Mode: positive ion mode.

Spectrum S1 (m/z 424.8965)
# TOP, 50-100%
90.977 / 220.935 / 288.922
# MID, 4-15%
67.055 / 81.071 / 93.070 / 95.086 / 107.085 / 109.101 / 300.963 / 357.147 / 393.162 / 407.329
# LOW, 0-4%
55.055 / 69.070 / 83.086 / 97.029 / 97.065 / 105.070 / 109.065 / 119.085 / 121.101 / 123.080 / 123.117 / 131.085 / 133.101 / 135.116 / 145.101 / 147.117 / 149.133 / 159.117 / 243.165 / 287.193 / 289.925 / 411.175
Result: Low-mass fragments fit 109.101 C8H13+, 107.085 C8H11+, 95.086 C7H11+, 81.071 C6H9+. The spectrum may be mixed. Retention time: 8.6 min. Energy setting: 40.

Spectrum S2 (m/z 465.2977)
# TOP, 50-100%
214.064 [C13H10O3+•]
# HIGH, 15-50%
300.957
# MID, 4-15%
64.978 / 315.229 [C19H32NaO2+] / 447.288 [C28H40NaO3+]
Result: C28H42NaO4+; most likely C28H42O4 as [M+Na]+. No structure assigned. Likely class: Phenols. Another ion of the same compound would help confirm this. Estimated probability 0.89. The spectrum may be mixed. Retention time: 8.6 min. Energy setting: 40.

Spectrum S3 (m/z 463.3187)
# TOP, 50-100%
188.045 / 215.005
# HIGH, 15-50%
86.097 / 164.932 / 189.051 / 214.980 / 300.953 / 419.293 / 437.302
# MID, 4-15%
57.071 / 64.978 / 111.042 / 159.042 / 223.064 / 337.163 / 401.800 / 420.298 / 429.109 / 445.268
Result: Likely siloxane background ion. This scan alone may not settle the call. Estimated probability 0.93. The spectrum may be mixed. Retention time: 8.6 min. Energy setting: 40.

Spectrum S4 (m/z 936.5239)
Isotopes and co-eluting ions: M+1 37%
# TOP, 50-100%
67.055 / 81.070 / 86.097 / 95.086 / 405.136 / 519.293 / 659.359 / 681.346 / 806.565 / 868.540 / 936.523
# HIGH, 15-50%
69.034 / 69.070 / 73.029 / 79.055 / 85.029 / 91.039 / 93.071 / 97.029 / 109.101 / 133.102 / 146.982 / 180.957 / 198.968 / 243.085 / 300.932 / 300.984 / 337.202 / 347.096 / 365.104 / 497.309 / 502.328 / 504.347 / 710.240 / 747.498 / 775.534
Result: Low-mass fragments fit 133.102 C10H13+, 109.101 C8H13+, 97.029 C5H5O2+, 95.086 C7H11+, 93.071 C7H9+, 91.039 C3H7O3+, 86.097 C5H12N+, 85.029 C4H5O2+, 81.070 C6H9+, 79.055 C6H7+, 73.029 C3H5O2+, 69.070 C5H9+, 67.055 C5H7+. Possible markers: 86.097 (leucine or isoleucine immonium). Retention time: 8.6 min. Energy setting: 40.

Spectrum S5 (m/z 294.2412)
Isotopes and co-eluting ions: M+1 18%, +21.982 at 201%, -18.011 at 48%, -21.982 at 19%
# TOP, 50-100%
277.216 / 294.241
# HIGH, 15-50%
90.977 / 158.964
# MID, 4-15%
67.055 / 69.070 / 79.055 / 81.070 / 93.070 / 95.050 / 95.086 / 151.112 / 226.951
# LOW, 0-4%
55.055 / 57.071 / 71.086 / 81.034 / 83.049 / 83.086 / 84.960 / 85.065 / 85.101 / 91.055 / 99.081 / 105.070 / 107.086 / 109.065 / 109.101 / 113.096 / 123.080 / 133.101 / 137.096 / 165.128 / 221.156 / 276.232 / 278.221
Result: Neutral losses: NH3 to 277.216. Low-mass fragments fit 151.112 C10H15O+, 109.101 C8H13+, 95.050 C6H7O+, 93.070 C7H9+, 81.070 C6H9+, 79.055 C6H7+, 69.070 C5H9+, 67.055 C5H7+, 55.055 C4H7+. Retention time: 8.6 min. Energy setting: 40.

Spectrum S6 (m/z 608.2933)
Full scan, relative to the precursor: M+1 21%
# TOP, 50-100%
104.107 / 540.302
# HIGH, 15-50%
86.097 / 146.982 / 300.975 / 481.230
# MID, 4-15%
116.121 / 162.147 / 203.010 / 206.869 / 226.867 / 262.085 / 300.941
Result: Low-mass fragments fit 104.107 C5H14NO+, 86.097 C5H12N+. Possible markers: 104.107 (choline), 86.097 (leucine or isoleucine immonium). Retention time: 8.6 min. Energy setting: 40.

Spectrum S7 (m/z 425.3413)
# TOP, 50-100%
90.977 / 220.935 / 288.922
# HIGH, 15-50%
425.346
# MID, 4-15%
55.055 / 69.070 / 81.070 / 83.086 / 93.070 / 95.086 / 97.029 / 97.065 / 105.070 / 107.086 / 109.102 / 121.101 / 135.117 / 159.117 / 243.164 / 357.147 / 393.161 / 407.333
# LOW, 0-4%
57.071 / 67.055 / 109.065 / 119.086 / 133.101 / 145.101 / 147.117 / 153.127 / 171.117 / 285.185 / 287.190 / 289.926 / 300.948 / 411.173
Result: Best ion formula, uncertain: C29H45O2+. Another ion of the same compound would help confirm this. The spectrum may be mixed. Retention time: 8.6 min. Energy setting: 40.

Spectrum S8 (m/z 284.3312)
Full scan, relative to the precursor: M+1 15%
# TOP, 50-100%
284.331 [precursor]
# MID, 4-15%
57.071 [C4H9+] / 71.086 [C5H11+]
# LOW, 0-4%
55.055 [C4H7+] / 59.915 / 62.982 / 67.055 / 69.071 [C5H9+] / 80.948 / 81.071 / 83.086 [C6H11+] / 85.101 [C6H13+] / 93.070 / 95.086 / 105.070 / 107.086 / 109.102 / 131.085 / 133.101 / 147.117 / 149.129 / 174.029 / 216.002 / 242.057 / 248.246 / 253.069 / 267.175 / 270.052 / 271.992
Result: Best ion formula, uncertain: C19H42N+. Likely class: Organonitrogen compounds. Estimated probability 0.87. Retention time: 8.6 min. Energy setting: 40.

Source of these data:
Sample origin: Triticum aestivum
MS platform: Thermo Q Exactive HF-X Orbitrap
Method: positive polarity, C18
Strain: Zhoumai 22
Extract: 80% methanol
Material: grain
Sample metadata: cultivar: ZM22; sample source: wheat grains
Dataset: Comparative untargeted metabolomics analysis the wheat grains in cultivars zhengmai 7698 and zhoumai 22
